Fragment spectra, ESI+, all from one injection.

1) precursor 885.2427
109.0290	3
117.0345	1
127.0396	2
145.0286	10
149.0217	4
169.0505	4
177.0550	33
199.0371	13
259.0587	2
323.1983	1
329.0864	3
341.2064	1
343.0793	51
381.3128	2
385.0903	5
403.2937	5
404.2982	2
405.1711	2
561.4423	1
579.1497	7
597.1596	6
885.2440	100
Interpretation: [M+Na]+ of C40H46O21; a weak lead is COc1cc(C=CC(=O)OCC2OC(COC(C)=O)(OC3OC(COC(C)=O)C(O)C(OC(C)=O)C3OC(C)=O)C(OC(=O)C=Cc3ccc(O)c(OC)c3)C2O)ccc1O or something close to it. Estimated probability 0.53. RT 430 s.
Peak formulas, by exact mass: 109.0290 C6H5O2+ | 127.0396 C6H7O3+ | 145.0286 C9H5O2+ | 149.0217 C6H6NaO3+ | 169.0505 C8H9O4+ | 177.0550 C10H9O3+ | 199.0371 C10H8NaO3+ | 259.0587 C12H12NaO5+ | 343.0793 C16H16NaO7+ | 385.0903 C18H18NaO8+ | 885.2440 precursor
Possible structures for C40H46O21 [M+Na]+ (probability): COc1cc(C=CC(=O)OCC2OC(COC(C)=O)(OC3OC(COC(C)=O)C(OC(C)=O)C(O)C3OC(C)=O)C(OC(=O)C=Cc3ccc(O)c(OC)c3)C2O)ccc1O (0.30) | COc1cc(C=CC(=O)OCC2OC(COC(C)=O)(OC3OC(COC(C)=O)C(O)C(OC(C)=O)C3OC(C)=O)C(OC(=O)C=Cc3ccc(O)c(OC)c3)C2O)ccc1O (0.19) | COc1cc(C=CC(=O)OCC2OC(COC(C)=O)(OC3OC(COC(C)=O)C(OC(C)=O)C(OC(C)=O)C3O)C(OC(=O)C=Cc3ccc(O)c(OC)c3)C2O)ccc1O (0.12) | COc1cc(C=CC(=O)OCC2OC(CO)(OC3OC(COC(C)=O)C(OC(C)=O)C(OC(C)=O)C3OC(C)=O)C(OC(=O)C=Cc3ccc(O)c(OC)c3)C2O)ccc1O (0.06) | other (0.33)

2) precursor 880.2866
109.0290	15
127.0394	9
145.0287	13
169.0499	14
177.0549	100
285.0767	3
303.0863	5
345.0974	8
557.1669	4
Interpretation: [M+NH4]+ of C40H46O21; a weak lead is COc1cc(C=CC(=O)OCC2OC(COC(C)=O)(OC3OC(COC(C)=O)C(O)C(OC(C)=O)C3OC(C)=O)C(OC(=O)C=Cc3ccc(O)c(OC)c3)C2O)ccc1O or something close to it. Estimated probability 0.53. RT 430 s.
Peak formulas, by exact mass: 109.0290 C6H5O2+ | 127.0394 C6H7O3+ | 145.0287 C9H5O2+ | 169.0499 C8H9O4+ | 177.0549 C10H9O3+ | 303.0863 C16H15O6+ | 345.0974 C18H17O7+
Possible structures for C40H46O21 [M+NH4]+ (probability): COc1cc(C=CC(=O)OCC2OC(COC(C)=O)(OC3OC(COC(C)=O)C(OC(C)=O)C(O)C3OC(C)=O)C(OC(=O)C=Cc3ccc(O)c(OC)c3)C2O)ccc1O (0.30) | COc1cc(C=CC(=O)OCC2OC(COC(C)=O)(OC3OC(COC(C)=O)C(O)C(OC(C)=O)C3OC(C)=O)C(OC(=O)C=Cc3ccc(O)c(OC)c3)C2O)ccc1O (0.19) | COc1cc(C=CC(=O)OCC2OC(COC(C)=O)(OC3OC(COC(C)=O)C(OC(C)=O)C(OC(C)=O)C3O)C(OC(=O)C=Cc3ccc(O)c(OC)c3)C2O)ccc1O (0.09) | other (0.42)

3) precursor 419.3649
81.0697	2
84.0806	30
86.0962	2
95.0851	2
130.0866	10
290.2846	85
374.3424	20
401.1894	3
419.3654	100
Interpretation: Likely formula C26H46N2O2 ([M+H]+, ion C26H47N2O2+). Estimated probability 0.82. RT 433 s.
Peak formulas, by exact mass: 84.0806 C5H10N+ | 130.0866 C6H12NO2+ | 290.2846 C20H36N+ | 374.3424 C25H44NO+ (CH3NO lost) | 419.3654 precursor
Possible structures for C26H46N2O2 [M+H]+ (probability): CCCCCC=CCC=CCC=CCC=CCCCCNC(CCCCN)C(=O)O (in silico) (0.10) | CCCCCC=CCC=CCC=CCC=CCCCCNCCCCC(N)C(=O)O (in silico) (0.07) | other (0.83)

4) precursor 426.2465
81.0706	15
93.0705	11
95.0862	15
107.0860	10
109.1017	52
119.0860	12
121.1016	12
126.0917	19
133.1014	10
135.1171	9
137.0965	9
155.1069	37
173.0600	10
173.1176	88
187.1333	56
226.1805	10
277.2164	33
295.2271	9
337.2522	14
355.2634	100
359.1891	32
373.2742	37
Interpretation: Small ions: 137.0965 C9H13O+, 135.1171 C10H15+, 133.1014 C10H13+, 126.0917 C7H12NO+, 121.1016 C9H13+, 119.0860 C9H11+, 109.1017 C8H13+, 107.0860 C8H11+, 95.0862 C7H11+, 93.0705 C7H9+, 81.0706 C6H9+. No confident formula. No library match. RT 433 s.

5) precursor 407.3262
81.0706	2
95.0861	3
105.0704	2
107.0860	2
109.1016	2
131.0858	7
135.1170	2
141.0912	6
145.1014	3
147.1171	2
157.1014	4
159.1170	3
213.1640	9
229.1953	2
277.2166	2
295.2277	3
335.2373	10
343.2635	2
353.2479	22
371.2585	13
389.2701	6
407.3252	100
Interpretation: Small ions: 159.1170 C12H15+, 157.1014 C12H13+, 147.1171 C11H15+, 145.1014 C11H13+, 135.1170 C10H15+, 131.0858 C10H11+, 109.1016 C8H13+, 107.0860 C8H11+, 105.0704 C8H9+, 95.0861 C7H11+, 81.0706 C6H9+. No confident formula. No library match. RT 434 s.

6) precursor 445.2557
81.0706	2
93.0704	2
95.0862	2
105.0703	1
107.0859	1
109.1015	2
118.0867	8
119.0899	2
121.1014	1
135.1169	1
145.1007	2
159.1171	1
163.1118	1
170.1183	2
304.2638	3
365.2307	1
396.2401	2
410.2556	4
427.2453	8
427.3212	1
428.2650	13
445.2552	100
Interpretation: The ion is C24H38NaO6+. Another ion of the same compound would help confirm this. RT 434 s.

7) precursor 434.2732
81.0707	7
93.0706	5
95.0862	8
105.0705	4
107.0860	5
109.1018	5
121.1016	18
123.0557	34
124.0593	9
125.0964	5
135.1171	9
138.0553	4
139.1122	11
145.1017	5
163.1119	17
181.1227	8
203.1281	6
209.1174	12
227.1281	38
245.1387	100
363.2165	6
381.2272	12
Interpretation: Likely formula C21H36O8 ([M+NH4]+, ion C21H40NO8+). Estimated probability 0.89. RT 435 s.
Peak formulas, by exact mass: 81.0707 C6H9+ | 93.0706 C7H9+ | 95.0862 C7H11+ | 105.0705 C8H9+ | 107.0860 C8H11+ | 109.1018 C8H13+ | 121.1016 C9H13+ | 125.0964 C8H13O+ | 135.1171 C10H15+ | 139.1122 C9H15O+ | 145.1017 C11H13+ | 163.1119 C11H15O+ | 181.1227 C11H17O2+ | 203.1281 C10H19O4+ | 209.1174 C12H17O3+ | 227.1281 C12H19O4+ | 245.1387 C12H21O5+ | 363.2165 C21H31O5+ (H9NO3 lost) | 381.2272 C21H33O6+ (2 H2O + NH3 lost)

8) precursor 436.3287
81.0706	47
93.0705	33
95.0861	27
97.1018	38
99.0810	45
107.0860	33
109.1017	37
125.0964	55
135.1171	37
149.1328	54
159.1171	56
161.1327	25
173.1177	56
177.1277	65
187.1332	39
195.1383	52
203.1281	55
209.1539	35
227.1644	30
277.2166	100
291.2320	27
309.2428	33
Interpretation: Likely formula C22H42O7 ([M+NH4]+, ion C22H46NO7+). Estimated probability 0.85. RT 436 s.
Peak formulas, by exact mass: 81.0706 C6H9+ | 93.0705 C7H9+ | 95.0861 C7H11+ | 97.1018 C7H13+ | 99.0810 C6H11O+ | 107.0860 C8H11+ | 109.1017 C8H13+ | 125.0964 C8H13O+ | 135.1171 C10H15+ | 149.1328 C11H17+ | 159.1171 C12H15+ | 161.1327 C12H17+ | 173.1177 C9H17O3+ | 177.1277 C12H17O+ | 187.1332 C10H19O3+ | 195.1383 C12H19O2+ | 203.1281 C10H19O4+ | 209.1539 C13H21O2+ | 227.1644 C13H23O3+ | 291.2320 C19H31O2+ | 309.2428 C19H33O3+

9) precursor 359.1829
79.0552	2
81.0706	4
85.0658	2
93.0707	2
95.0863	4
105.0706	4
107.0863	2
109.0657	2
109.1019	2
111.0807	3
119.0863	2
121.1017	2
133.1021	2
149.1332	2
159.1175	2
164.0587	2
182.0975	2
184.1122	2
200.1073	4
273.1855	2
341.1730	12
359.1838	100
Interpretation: Tentative composition C19H28NaO5+. Estimated probability 0.79. RT 437 s.
Peak formulas, by exact mass: 79.0552 C6H7+ | 81.0706 C6H9+ | 85.0658 C5H9O+ | 93.0707 C7H9+ | 95.0863 C7H11+ | 105.0706 C8H9+ | 107.0863 C8H11+ | 109.0657 C7H9O+ | 109.1019 C8H13+ | 111.0807 C7H11O+ | 119.0863 C9H11+ | 121.1017 C9H13+ | 133.1021 C10H13+ | 149.1332 C11H17+ | 159.1175 C12H15+ | 273.1855 C18H25O2+ (CH3NaO3 lost) | 341.1730 C19H26NaO4+ (H2O lost) | 359.1838 precursor

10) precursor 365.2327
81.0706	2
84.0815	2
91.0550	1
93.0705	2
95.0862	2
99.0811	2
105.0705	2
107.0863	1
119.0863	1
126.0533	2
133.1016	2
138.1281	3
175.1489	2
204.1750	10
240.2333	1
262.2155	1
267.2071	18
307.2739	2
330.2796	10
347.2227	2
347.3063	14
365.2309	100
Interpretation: Mass differences fit H2O to 347.2227. Small ions: 138.1281 C9H16N+, 133.1016 C10H13+, 119.0863 C9H11+, 107.0863 C8H11+, 105.0705 C8H9+, 99.0811 C6H11O+, 95.0862 C7H11+, 93.0705 C7H9+, 91.0550 C7H7+, 84.0815 C5H10N+, 81.0706 C6H9+. No confident formula. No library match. RT 438 s.

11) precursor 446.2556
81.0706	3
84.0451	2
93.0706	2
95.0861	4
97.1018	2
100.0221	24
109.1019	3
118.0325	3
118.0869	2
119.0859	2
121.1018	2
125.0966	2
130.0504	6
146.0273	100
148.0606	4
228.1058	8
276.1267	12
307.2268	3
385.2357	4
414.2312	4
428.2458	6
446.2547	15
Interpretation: Small ions: 130.0504 C5H8NO3+. Tentative formulas, best first: C22H40NO6S+, score 0.44. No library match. RT 440 s.

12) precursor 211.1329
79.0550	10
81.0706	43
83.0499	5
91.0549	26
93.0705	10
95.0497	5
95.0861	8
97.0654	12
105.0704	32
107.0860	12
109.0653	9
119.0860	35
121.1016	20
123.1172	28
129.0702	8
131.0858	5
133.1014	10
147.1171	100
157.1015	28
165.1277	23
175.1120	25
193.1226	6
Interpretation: Tentatively the lipid FA 12:2;O2 (C12H20O4, [M+H-H2O]+). Estimated probability 0.50. RT 441 s.
Peak formulas, by exact mass: 79.0550 C6H7+ | 81.0706 C6H9+ | 83.0499 C5H7O+ | 91.0549 C7H7+ | 93.0705 C7H9+ | 95.0497 C6H7O+ | 95.0861 C7H11+ | 97.0654 C6H9O+ | 105.0704 C8H9+ | 107.0860 C8H11+ | 109.0653 C7H9O+ | 119.0860 C9H11+ (C3H8O3 lost) | 121.1016 C9H13+ (C3H6O3 lost) | 123.1172 C9H15+ (C3H4O3 lost) | 129.0702 C10H9+ (C2H10O3 lost) | 131.0858 C10H11+ (C2H8O3 lost) | 133.1014 C10H13+ (C2H6O3 lost) | 147.1171 C11H15+ (CH2O2 + H2O lost) | 157.1015 C12H13+ (3 H2O lost) | 165.1277 C11H17O+ (CH2O2 lost) | 175.1120 C12H15O+ (2 H2O lost) | 193.1226 C12H17O2+ (H2O lost)

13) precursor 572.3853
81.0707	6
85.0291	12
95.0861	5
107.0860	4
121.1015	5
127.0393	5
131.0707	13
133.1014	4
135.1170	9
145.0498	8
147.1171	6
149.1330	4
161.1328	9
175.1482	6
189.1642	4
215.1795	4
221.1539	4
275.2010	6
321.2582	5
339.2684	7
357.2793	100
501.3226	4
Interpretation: Small ions: 161.1328 C12H17+, 147.1171 C11H15+, 135.1170 C10H15+, 131.0707 C6H11O3+, 127.0393 C6H7O3+, 85.0291 C4H5O2+, 81.0707 C6H9+. No confident formula. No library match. RT 443 s.

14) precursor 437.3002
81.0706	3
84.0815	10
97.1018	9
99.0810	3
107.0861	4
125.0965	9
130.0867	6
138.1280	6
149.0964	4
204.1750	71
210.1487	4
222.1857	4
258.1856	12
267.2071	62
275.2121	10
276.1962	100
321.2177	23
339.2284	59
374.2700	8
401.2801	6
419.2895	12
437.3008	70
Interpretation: Tentative composition C24H41N2O5+. Estimated probability 0.64. RT 443 s.
Peak formulas, by exact mass: 84.0815 C5H10N+ | 97.1018 C7H13+ | 107.0861 C8H11+ | 125.0965 C8H13O+ | 130.0867 C6H12NO2+ | 138.1280 C9H16N+ | 204.1750 C14H22N+ | 258.1856 C17H24NO+ | 267.2071 C15H27N2O2+ | 275.2121 C17H27N2O+ | 276.1962 C17H26NO2+ | 321.2177 C18H29N2O3+ | 339.2284 C18H31N2O4+ (C6H10O lost) | 374.2700 C23H36NO3+ (CH5NO2 lost) | 401.2801 C24H37N2O3+ (2 H2O lost) | 437.3008 precursor

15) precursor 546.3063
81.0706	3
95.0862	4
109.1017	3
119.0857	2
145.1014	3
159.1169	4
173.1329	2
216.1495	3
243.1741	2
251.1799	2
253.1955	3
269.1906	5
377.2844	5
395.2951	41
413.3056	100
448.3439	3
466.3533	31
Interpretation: The ion is C27H48NO8S+. RT 443 s.

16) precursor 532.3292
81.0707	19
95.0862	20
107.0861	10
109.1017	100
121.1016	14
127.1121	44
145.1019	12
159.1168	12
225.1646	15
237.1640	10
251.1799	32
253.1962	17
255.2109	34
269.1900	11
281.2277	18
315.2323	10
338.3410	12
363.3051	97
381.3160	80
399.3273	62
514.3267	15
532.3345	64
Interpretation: Tentative composition C27H50NO7S+. Estimated probability 0.54. RT 445 s.
Peak formulas, by exact mass: 81.0707 C6H9+ | 95.0862 C7H11+ | 107.0861 C8H11+ | 109.1017 C8H13+ | 121.1016 C9H13+ | 127.1121 C8H15O+ | 145.1019 C11H13+ | 159.1168 C12H15+ | 225.1646 C17H21+ | 237.1640 C18H21+ | 251.1799 C19H23+ | 253.1962 C19H25+ | 255.2109 C19H27+ | 269.1900 C19H25O+ | 281.2277 C21H29+ | 532.3345 precursor

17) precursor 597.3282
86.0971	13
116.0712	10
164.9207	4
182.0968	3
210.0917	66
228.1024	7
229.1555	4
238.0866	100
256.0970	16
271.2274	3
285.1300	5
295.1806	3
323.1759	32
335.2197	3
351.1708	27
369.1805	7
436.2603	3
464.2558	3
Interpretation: Small ions: 116.0712 C5H10NO2+, 86.0971 C5H12N+. No confident formula. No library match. RT 445 s.

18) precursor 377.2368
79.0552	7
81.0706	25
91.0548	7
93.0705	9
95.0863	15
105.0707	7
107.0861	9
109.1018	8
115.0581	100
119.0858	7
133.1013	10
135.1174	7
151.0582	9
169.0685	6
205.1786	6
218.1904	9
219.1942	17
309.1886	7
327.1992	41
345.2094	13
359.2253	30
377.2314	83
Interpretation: Small ions: 135.1174 C10H15+, 133.1013 C10H13+, 119.0858 C9H11+, 109.1018 C8H13+, 107.0861 C8H11+, 105.0707 C8H9+, 95.0863 C7H11+, 93.0705 C7H9+, 91.0548 C7H7+, 81.0706 C6H9+, 79.0552 C6H7+. Tentative formulas, best first: C19H37O5S+, score 0.22. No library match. RT 445 s.

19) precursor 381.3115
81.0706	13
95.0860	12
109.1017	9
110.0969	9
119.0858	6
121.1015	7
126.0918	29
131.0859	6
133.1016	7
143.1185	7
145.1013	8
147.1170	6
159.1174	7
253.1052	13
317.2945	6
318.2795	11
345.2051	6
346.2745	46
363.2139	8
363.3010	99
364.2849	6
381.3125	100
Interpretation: The ion is C22H41N2O3+. This scan alone may not settle the call. Estimated probability 0.96. RT 446 s.
Peak formulas, by exact mass: 81.0706 C6H9+ | 95.0860 C7H11+ | 109.1017 C8H13+ | 110.0969 C7H12N+ | 119.0858 C9H11+ | 121.1015 C9H13+ | 126.0918 C7H12NO+ | 131.0859 C10H11+ | 133.1016 C10H13+ | 143.1185 C7H15N2O+ | 145.1013 C11H13+ | 147.1170 C11H15+ | 159.1174 C12H15+ | 318.2795 C21H36NO+ (CH5NO2 lost) | 346.2745 C22H36NO2+ (H2O + NH3 lost) | 363.3010 C22H39N2O2+ (H2O lost) | 364.2849 C22H38NO3+ (NH3 lost) | 381.3125 precursor

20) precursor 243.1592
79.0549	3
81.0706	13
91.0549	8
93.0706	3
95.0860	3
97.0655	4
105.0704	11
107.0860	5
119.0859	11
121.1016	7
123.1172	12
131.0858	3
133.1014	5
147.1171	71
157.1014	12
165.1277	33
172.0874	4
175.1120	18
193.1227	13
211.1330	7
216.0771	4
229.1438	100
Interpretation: Tentatively the lipid FA 12:2;O2 methyl ester (C13H22O4, [M+H]+). Estimated probability 0.55. RT 446 s.
Peak formulas, by exact mass: 81.0706 C6H9+ | 91.0549 C7H7+ | 105.0704 C8H9+ | 107.0860 C8H11+ | 119.0859 C9H11+ | 121.1016 C9H13+ | 123.1172 C9H15+ | 133.1014 C10H13+ | 147.1171 C11H15+ (C2H8O4 lost) | 157.1014 C12H13+ (CH10O4 lost) | 165.1277 C11H17O+ (C2H6O3 lost) | 175.1120 C12H15O+ (CH8O3 lost) | 193.1227 C12H17O2+ (CH6O2 lost) | 211.1330 C12H19O3+ (CH4O lost) | 229.1438 C12H21O4+ (CH2 lost)

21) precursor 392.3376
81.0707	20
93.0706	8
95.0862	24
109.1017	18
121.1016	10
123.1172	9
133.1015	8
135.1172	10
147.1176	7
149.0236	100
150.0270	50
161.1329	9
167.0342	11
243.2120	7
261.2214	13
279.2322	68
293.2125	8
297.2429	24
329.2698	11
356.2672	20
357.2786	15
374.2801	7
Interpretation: Small ions: 161.1329 C12H17+, 147.1176 C11H15+, 135.1172 C10H15+, 133.1015 C10H13+, 123.1172 C9H15+, 121.1016 C9H13+, 109.1017 C8H13+, 95.0862 C7H11+, 93.0706 C7H9+, 81.0707 C6H9+. No confident formula. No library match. RT 447 s.

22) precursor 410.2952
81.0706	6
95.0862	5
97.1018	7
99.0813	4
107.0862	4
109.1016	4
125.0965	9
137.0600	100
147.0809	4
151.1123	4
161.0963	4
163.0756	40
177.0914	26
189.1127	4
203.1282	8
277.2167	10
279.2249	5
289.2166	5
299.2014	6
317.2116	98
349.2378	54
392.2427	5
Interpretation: Small ions: 125.0965 C8H13O+, 97.1018 C7H13+, 95.0862 C7H11+, 81.0706 C6H9+. No confident formula. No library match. RT 447 s.

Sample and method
Organism: Mus musculus
Acquired on: Q Exactive
Study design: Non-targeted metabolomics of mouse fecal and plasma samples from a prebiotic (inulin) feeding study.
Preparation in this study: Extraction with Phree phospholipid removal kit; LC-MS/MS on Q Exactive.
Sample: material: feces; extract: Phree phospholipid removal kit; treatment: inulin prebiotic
Data set: Plasma and Fecal Samples
Repository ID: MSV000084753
